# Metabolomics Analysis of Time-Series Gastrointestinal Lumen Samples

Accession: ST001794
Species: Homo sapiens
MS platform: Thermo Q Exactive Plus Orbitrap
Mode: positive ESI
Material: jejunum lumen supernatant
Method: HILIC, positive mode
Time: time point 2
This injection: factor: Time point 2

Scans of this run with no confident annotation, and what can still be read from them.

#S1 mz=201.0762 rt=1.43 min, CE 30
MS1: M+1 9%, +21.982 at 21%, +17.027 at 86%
53.0390[1]
81.0337[8] = C5H5O+
109.0286[100] = C6H5O2+ (loss of C3H8O3)
Assignment: The ion is C9H13O5+.
Chance of each structure for C9H12O5 [M+H]+: 0.07 dimethyl (1R,2R)-4-oxocyclopentane-1,2-dicarboxylate, COC(=O)C1CC(=O)CC1C(=O)OC; 0.05 [(2S,6R)-2-methoxy-5-oxo-2H-pyran-6-yl]methyl acetate, COC1C=CC(=O)C(COC(C)=O)O1; 0.88 other

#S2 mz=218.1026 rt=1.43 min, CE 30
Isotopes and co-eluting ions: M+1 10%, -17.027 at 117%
81.0336[2]
109.0286[100] = C6H5O2+
201.0761[4] = C9H13O5+ (loss of NH3)
Assignment: The ion is C9H16NO5+.

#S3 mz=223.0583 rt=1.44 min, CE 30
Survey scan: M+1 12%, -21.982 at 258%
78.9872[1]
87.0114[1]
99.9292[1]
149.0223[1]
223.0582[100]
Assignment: The ion is C9H12NaO5+. Another ion of the same compound would help confirm this.

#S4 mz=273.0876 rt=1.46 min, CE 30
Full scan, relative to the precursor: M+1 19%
50.9401[3]
53.9631[3]
170.1189[6]
185.0721[4] = C11H9N2O+ (loss of C3H4O3)
201.1935[4]
213.0664[25] = C12H9N2O2+ (loss of C2H4O2)
228.1960[6]
241.0613[7] = C13H9N2O3+ (loss of CH4O)
242.0672[5]
255.0770[15] = C14H11N2O3+ (loss of H2O)
258.0656[4]
273.0874[100] = precursor
Assignment: Ion formula probably C14H13N2O4+.
Chance of each structure for C14H12N2O4 [M+H]+: 0.20 COC(=O)c1ccnc(-c2cc(C(=O)OC)ccn2)c1; 0.80 other

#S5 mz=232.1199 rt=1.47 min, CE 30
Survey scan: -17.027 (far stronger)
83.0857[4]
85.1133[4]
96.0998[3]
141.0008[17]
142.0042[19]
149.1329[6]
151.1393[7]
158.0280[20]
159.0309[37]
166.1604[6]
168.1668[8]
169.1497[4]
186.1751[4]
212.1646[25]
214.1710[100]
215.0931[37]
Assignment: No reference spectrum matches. No formula scored well. Neutral losses: NH3 to 215.0931.

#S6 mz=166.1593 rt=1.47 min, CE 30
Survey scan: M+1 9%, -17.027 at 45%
55.0545[1] = C4H7+
57.0700[1]
67.0547[1] = C5H7+ (loss of C6H13N)
69.0701[1] = C5H9+ (loss of C6H11N)
70.0654[1] = C4H8N+ (loss of C7H12)
72.0810[1]
79.0545[1] = C6H7+ (loss of C5H13N)
81.0699[4] = C6H9+ (loss of C5H11N)
82.0652[1] = C5H8N+ (loss of C6H12)
83.0856[3] = C6H11+ (loss of C5H9N)
84.0810[3] = C5H10N+ (loss of C6H10)
86.0965[1]
93.0702[5] = C7H9+ (loss of C4H11N)
95.0856[1] = C7H11+ (loss of C4H9N)
96.0807[3] = C6H10N+ (loss of C5H10)
98.0969[1]
103.0072[1]
107.0856[5] = C8H11+ (loss of C3H9N)
109.1017[1] = C8H13+ (loss of C3H7N)
110.0966[2] = C7H12N+ (loss of C4H8)
110.1046[1]
121.1013[3] = C9H13+ (loss of C2H7N)
123.1165[1]
124.0872[25]
124.1123[1] = C8H14N+ (loss of C3H6)
125.0711[3]
148.0754[3]
149.1331[7] = C11H17+ (loss of NH3)
166.1593[100] = precursor
Assignment: The ion is C11H20N+. May be an in-source fragment.

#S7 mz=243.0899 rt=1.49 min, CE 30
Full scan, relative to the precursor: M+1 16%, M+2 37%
61.0400[22]
72.0446[1]
82.0653[5] = C5H8N+
83.0493[4]
91.0545[2]
93.0702[1]
105.0698[1]
107.0494[1]
108.0445[2]
109.0525[10] = C3H10ClN2+
119.0858[24] = C9H11+
121.0886[1]
121.1014[1]
122.0967[8] = C8H12N+
123.0806[1]
136.1125[2]
146.0966[12] = C10H12N+ (loss of CH4ClNO2)
147.0808[100] = C10H11O+ (loss of CH5ClN2O)
148.0761[4] = C9H10NO+ (loss of C2H6ClNO)
152.0586[3]
164.1075[87] = C10H14NO+ (loss of CH2ClNO)
190.0865[13]
198.1857[1]
200.0844[3]
207.1134[68] = C11H15N2O2+ (loss of HCl)
207.1363[2]
226.1093[1]
243.0902[22] = precursor
Assignment: Ion formula probably C11H16ClN2O2+.

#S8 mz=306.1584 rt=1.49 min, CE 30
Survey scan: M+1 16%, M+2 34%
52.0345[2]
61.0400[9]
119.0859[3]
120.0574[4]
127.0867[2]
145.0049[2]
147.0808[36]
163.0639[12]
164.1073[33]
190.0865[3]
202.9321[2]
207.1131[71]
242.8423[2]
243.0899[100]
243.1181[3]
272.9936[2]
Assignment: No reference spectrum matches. Candidate ion formulas, none certain: C12H25N3O4P+ (87% of fragment height); C13H25ClN3O3+ (87% of fragment height). If right, neutral C12H24N3O4P, [M+H]+. Under C12H25N3O4P+: fragments: 243.0899 C10H16N2O3P+, 164.1073 C10H14NO+, 147.0808 C10H11O+.
